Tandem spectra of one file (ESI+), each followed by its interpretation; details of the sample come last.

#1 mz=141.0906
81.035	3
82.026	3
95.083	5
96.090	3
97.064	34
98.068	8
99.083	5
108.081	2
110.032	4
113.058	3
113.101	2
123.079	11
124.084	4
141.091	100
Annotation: Best ion formula, uncertain: C8H13O2+. Possibly formed in the source. Eluted at 1.6 min.

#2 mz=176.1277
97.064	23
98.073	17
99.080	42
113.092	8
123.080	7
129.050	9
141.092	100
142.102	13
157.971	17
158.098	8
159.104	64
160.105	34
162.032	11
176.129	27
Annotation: Ion formula C8H18NO3+; adduct and structure open. A better scan would help confirm this. Eluted at 1.7 min.

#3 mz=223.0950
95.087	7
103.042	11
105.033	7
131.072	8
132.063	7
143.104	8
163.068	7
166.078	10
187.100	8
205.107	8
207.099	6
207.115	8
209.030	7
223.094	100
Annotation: Best ion formula, uncertain: C10H16NaO4+. This ion alone may not settle the call. Eluted at 1.7 min.

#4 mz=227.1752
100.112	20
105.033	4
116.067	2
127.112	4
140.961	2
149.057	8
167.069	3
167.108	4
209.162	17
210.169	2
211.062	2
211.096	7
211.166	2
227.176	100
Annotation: Ion C12H23N2O2+, likely [M+H]+ of C12H22N2O2; structure open. Eluted at 1.7 min.

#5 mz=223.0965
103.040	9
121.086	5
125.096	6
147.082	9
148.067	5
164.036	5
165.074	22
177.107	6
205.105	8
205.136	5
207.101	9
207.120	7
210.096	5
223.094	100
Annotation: No annotation. Eluted at 1.7 min.

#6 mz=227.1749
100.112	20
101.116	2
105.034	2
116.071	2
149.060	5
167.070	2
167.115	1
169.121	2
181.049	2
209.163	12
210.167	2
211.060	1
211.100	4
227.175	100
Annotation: Ion C12H23N2O2+, likely [M+H]+ of C12H22N2O2; structure open. Eluted at 1.7 min.

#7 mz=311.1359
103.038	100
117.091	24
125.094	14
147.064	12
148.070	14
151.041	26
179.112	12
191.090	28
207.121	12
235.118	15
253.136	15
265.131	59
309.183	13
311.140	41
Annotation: Mass differences fit CH2O2 to 265.131. By mass alone: 103.038 C4H7O3+. Eluted at 1.7 min.

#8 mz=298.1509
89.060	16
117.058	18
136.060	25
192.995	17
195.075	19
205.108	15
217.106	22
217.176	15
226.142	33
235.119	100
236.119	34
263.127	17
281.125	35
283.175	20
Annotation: Best ion formula, uncertain: C12H20N5O4+. Eluted at 1.8 min.
Fragment ions: 281.125 = C12H17N4O4+ loss of NH3; 235.119 = C11H15N4O2+ loss of CH5NO2; 226.142 = C10H18N4O2+•; 205.108 = C10H13N4O+ loss of C2H7NO3; 195.075 = C7H9N5O2+•; 117.058 = C8H7N+•; 89.060 = C4H9O2+

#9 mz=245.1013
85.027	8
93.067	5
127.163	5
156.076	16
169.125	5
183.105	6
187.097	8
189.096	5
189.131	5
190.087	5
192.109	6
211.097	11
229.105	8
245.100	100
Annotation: No annotation. Eluted at 1.8 min.

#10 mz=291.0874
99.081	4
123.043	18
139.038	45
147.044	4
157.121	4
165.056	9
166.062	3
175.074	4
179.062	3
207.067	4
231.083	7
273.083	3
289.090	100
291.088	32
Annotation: Ion formula C15H15O6+; adduct and structure open. Eluted at 1.9 min.

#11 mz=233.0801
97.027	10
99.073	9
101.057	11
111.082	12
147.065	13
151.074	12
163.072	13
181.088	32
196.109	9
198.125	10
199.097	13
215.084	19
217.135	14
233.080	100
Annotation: No confident match or formula. Eluted at 1.9 min.

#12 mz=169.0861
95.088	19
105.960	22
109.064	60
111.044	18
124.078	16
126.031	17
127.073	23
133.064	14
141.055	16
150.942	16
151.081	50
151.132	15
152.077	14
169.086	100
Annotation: Ion C9H13O3+, likely [M+H]+ of C9H12O3; structure open. Eluted at 1.9 min.

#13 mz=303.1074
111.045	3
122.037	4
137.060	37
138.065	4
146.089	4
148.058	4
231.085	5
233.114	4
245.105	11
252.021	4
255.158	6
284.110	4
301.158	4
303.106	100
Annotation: No annotation. Eluted at 2.0 min.

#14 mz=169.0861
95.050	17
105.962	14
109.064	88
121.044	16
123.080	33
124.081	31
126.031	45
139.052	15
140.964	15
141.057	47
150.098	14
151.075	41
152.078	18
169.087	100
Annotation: Ion C9H13O3+, likely [M+H]+ of C9H12O3; structure open. Eluted at 2.0 min.
Fragment ions: 169.087 = precursor; 151.075 = C9H11O2+ loss of H2O; 126.031 = C6H6O3+•; 123.080 = C8H11O+ loss of CH2O2; 109.064 = C7H9O+ loss of C2H4O2; 95.050 = C6H7O+ loss of C3H6O2

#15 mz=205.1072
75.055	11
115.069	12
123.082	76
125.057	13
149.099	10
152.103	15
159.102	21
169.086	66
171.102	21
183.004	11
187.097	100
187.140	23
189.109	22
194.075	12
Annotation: Ion C9H17O5+, likely [M+H]+ of C9H16O5; structure open. Eluted at 2.0 min.

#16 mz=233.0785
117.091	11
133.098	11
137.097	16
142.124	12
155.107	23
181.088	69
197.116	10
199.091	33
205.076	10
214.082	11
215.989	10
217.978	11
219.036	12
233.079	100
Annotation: Best ion formula, uncertain: C11H14NaO4+. Eluted at 2.0 min.

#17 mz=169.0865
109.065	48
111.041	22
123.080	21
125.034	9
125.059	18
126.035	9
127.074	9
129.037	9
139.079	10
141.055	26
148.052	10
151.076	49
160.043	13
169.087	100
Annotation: Mass differences fit H2O to 151.076, C2H4 to 141.055, CH2O2 to 123.080, C2H4O2 to 109.065. Tentative formulas, best first: C9H13O3+ (42% of fragment height). The first would be C9H12O3 as [M+H]+. If C9H13O3+: peaks explained: 151.076 C9H11O2+, 141.055 C7H9O3+, 125.059 C7H9O2+, 123.080 C8H11O+, 109.065 C7H9O+. Eluted at 2.0 min.

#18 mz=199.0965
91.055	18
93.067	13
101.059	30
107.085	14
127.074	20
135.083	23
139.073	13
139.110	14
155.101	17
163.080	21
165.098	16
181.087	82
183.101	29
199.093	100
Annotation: Mass differences fit H2O to 181.087. By mass alone: 107.085 C8H11+, 91.055 C7H7+. Commonly read as 91.055 (benzyl or tropylium), though other structures fit. Eluted at 2.0 min.

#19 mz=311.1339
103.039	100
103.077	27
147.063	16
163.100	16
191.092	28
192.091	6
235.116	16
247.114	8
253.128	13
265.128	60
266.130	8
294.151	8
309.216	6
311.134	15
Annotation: Best ion formula, uncertain: C12H23O9+. Eluted at 2.1 min.
Ranked candidates for C12H22O9 [M+H]+: COC(=O)OCCOCCOCCOCCOC(=O)OC (14%); not listed (86%)
Fragment ions: 311.134 = precursor; 265.128 = C11H21O7+ loss of CH2O2; 253.128 = C10H21O7+ loss of C2H2O2; 235.116 = C10H19O6+ loss of C2H4O3; 191.092 = C8H15O5+ loss of C4H8O4; 103.039 = C4H7O3+

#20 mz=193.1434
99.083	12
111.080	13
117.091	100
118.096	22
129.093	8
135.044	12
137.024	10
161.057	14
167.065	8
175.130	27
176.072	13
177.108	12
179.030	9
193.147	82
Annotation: Tentative formulas, best first: C9H21O4+ (20% of fragment height). Eluted at 2.2 min.

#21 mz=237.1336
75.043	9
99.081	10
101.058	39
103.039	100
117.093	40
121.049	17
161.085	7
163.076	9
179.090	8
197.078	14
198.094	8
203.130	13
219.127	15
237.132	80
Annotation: Best ion formula, uncertain: C10H21O6+. Eluted at 2.3 min.
Fragment ions: 237.132 = precursor; 179.090 = C7H15O5+ loss of C3H6O; 121.049 = C4H9O4+ loss of C6H12O2; 103.039 = C4H7O3+ loss of C6H14O3; 99.081 = C6H11O+ loss of C4H10O5; 75.043 = C3H7O2+ loss of C7H14O4

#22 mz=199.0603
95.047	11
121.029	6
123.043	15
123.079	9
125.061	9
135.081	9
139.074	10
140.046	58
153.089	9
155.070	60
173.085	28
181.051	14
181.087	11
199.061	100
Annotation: Ion C9H11O5+, likely [M+H]+ of C9H10O5; structure open. Likely class: Benzene and substituted derivatives. Eluted at 2.4 min.
Ranked candidates for C9H10O5 [M+H]+: Syringic acid, COc1cc(C(=O)O)cc(OC)c1O (22%); 3-Hydroxy-4,5-dimethoxybenzoic acid, COc1cc(C(=O)O)cc(O)c1OC (11%); not listed (67%)
Fragment ions: 199.061 = precursor; 181.051 = C9H9O4+ loss of H2O; 155.070 = C8H11O3+ loss of CO2; 140.046 = C7H8O3+•; 123.043 = C7H7O2+ loss of C2H4O3; 121.029 = C7H5O2+ loss of C2H6O3

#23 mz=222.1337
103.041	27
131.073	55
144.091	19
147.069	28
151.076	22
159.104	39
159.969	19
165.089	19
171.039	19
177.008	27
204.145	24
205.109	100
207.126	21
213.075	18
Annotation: Ion formula C9H20NO5+; adduct and structure open. This ion alone may not settle the call. Some main peaks are unassigned, so the spectrum may be mixed. Eluted at 2.5 min.

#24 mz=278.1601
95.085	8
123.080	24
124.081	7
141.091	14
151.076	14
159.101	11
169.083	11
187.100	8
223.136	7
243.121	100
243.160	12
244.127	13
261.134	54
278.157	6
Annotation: Mass differences fit NH3 to 261.134, H2O + NH3 to 243.121. Tentative formulas, best first: C12H24NO6+ (65% of fragment height). If C12H24NO6+: fragments: 261.134 C12H21O6+, 243.121 C12H19O5+, 159.101 C8H15O3+, 151.076 C9H11O2+, 141.091 C8H13O2+, 123.080 C8H11O+, 95.085 C7H11+. Eluted at 2.5 min.

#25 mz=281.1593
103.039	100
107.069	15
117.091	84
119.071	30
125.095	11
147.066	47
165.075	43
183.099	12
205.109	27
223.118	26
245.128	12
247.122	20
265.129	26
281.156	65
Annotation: Tentative formulas, best first: C12H25O7+ (63% of fragment height). The first would be C12H24O7 as [M+H]+. If C12H25O7+: fragments: 265.129 C11H21O7+, 223.118 C9H19O6+, 165.075 C6H13O5+, 147.066 C6H11O4+, 119.071 C5H11O3+, 117.091 C6H13O2+, 107.069 C4H11O3+, 103.039 C4H7O3+. Eluted at 2.5 min.

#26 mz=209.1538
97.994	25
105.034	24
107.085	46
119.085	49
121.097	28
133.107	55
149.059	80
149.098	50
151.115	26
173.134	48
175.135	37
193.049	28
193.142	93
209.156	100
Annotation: By mass alone: 119.085 C9H11+, 107.085 C8H11+. Eluted at 2.6 min.

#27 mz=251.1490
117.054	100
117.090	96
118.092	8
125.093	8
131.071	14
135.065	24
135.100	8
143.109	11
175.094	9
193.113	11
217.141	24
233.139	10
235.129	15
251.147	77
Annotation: Tentative formulas, best first: C11H23O6+ (43% of fragment height); C12H19N4O2+ (45% of fragment height). The first would be C11H22O6 as [M+H]+. If C11H23O6+: fragment formulas: 233.139 C11H21O5+, 135.065 C5H11O4+, 131.071 C6H11O3+, 117.090 C6H13O2+, 117.054 C5H9O3+. Eluted at 2.6 min.

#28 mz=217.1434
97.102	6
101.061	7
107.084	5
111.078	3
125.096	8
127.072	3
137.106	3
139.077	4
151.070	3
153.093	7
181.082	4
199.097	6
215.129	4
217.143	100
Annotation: Best ion formula, uncertain: C11H21O4+. Eluted at 2.7 min.

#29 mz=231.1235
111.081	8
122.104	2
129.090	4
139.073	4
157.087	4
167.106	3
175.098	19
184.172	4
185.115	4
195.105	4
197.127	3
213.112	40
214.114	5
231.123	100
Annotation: Best ion formula, uncertain: C11H19O5+. Eluted at 2.7 min.
Fragment ions: 231.123 = precursor; 213.112 = C11H17O4+ loss of H2O; 167.106 = C10H15O2+ loss of CH2O2 + H2O; 157.087 = C8H13O3+ loss of C3H6O2; 129.090 = C7H13O2+ loss of C4H6O3; 111.081 = C7H11O+ loss of C4H8O4

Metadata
Acquired on: maXis
This injection: run type: blank
Project: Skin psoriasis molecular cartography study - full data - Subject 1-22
Tags: Skin, Psoriasis
